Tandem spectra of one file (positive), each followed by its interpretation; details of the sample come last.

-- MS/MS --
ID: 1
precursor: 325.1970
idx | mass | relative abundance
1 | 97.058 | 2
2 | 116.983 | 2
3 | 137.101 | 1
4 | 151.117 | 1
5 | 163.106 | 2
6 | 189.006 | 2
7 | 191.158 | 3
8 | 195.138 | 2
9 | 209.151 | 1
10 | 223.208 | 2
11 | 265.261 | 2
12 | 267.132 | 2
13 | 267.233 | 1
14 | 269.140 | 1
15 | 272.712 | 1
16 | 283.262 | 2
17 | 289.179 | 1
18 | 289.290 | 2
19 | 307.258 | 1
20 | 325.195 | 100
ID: Ion formula C16H30NaO5+; adduct and structure open. Another ion of the same compound would help confirm this. RT = 7.4 min

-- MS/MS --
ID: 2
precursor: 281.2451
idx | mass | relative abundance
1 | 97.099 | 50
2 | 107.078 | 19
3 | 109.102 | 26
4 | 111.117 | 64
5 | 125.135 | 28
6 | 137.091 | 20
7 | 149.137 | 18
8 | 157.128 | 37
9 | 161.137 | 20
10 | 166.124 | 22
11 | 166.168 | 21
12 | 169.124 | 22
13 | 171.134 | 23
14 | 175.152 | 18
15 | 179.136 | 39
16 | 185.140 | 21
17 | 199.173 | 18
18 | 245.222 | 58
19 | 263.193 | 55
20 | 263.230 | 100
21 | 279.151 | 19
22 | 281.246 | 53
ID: Tentative composition C18H33O2+. Much of the strong signal is not assigned to this ion. RT = 7.3 min

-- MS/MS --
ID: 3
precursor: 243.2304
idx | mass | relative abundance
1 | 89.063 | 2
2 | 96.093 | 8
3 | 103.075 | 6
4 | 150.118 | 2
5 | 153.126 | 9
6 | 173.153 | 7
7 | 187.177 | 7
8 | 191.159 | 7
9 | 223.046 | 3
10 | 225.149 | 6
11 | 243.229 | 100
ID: Tentative composition C15H31O2+. This scan alone may not settle the call. RT = 7.3 min

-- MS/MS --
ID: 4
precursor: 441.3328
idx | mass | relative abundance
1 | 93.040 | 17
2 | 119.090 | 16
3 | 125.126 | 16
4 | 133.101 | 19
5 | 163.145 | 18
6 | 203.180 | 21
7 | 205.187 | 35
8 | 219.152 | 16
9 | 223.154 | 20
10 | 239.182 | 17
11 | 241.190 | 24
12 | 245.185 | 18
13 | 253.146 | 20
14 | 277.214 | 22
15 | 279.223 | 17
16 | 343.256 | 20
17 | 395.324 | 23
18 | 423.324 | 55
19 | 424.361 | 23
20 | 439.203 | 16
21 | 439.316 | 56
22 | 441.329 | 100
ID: Mass differences fit H2O to 423.324. RT = 7.5 min

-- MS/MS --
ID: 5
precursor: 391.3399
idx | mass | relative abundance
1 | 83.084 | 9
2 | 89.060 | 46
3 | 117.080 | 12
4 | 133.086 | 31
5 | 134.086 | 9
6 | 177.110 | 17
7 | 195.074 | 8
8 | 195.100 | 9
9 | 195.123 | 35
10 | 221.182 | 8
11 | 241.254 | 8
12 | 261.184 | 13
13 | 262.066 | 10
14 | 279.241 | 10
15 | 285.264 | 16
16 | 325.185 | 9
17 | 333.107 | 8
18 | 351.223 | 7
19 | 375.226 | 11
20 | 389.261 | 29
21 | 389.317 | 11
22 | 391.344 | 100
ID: Tentative composition C22H47O5+. RT = 7.4 min

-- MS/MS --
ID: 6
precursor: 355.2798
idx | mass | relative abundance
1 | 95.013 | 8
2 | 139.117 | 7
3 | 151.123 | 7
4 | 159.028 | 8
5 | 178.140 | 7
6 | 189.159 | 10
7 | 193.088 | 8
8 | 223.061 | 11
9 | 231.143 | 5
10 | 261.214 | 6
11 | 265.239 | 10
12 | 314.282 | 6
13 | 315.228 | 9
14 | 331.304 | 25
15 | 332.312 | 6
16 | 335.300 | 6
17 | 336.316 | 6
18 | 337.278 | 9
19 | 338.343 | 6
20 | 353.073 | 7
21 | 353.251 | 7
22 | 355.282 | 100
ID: Tentative composition C21H39O4+. This scan alone may not settle the call. RT = 7.4 min

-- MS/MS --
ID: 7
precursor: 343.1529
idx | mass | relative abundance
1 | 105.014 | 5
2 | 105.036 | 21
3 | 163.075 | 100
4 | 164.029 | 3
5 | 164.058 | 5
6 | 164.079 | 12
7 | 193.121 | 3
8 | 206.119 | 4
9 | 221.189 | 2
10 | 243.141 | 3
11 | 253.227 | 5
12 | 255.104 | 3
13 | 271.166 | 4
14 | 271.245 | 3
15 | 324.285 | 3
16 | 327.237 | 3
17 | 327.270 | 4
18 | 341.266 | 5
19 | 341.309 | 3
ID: Tentatively Di(propylene glycol) dibenzoate, CC(COCC(C)OC(=O)c1ccccc1)OC(=O)c1ccccc1 (C20H22O5, [M+H]+). This scan alone may not settle the call. RT = 7.5 min.
Annotated peaks: 163.075: C10H11O2+
Ranked candidates for C20H22O5 [M+H]+: Di(propylene glycol) dibenzoate, CC(COCC(C)OC(=O)c1ccccc1)OC(=O)c1ccccc1 0.65; 3-(3-benzoyloxypropoxy)propyl benzoate, O=C(OCCCOCCCOC(=O)c1ccccc1)c1ccccc1 0.08; 2-(2-benzoyloxypropoxy)propyl benzoate, CC(COC(=O)c1ccccc1)OCC(C)OC(=O)c1ccccc1 0.07; 3-(2-benzoyloxypropoxy)propyl benzoate, CC(COCCCOC(=O)c1ccccc1)OC(=O)c1ccccc1 0.03; other 0.17

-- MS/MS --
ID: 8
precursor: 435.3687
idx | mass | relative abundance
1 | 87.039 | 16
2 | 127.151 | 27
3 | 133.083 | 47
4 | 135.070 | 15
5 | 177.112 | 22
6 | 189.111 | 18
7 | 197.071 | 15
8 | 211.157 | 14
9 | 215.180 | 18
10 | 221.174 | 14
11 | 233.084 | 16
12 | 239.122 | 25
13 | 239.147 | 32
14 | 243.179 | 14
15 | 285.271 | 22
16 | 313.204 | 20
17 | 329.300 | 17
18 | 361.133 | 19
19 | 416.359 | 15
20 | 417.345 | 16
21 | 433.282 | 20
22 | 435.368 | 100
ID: Tentative composition C24H51O6+. This spectrum alone may not be enough to confirm it. Much of the strong signal is not assigned to this ion. RT = 7.3 min

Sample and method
Organism: Homo sapiens
Mass spectrometer: maXis
Preparation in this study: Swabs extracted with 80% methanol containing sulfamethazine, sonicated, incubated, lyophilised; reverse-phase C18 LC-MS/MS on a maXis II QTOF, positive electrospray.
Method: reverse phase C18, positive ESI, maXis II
Clinical group: deceased
Treatment: decomposition of donor body outdoors
Material: skin swab
Extract: 80% methanol
Study: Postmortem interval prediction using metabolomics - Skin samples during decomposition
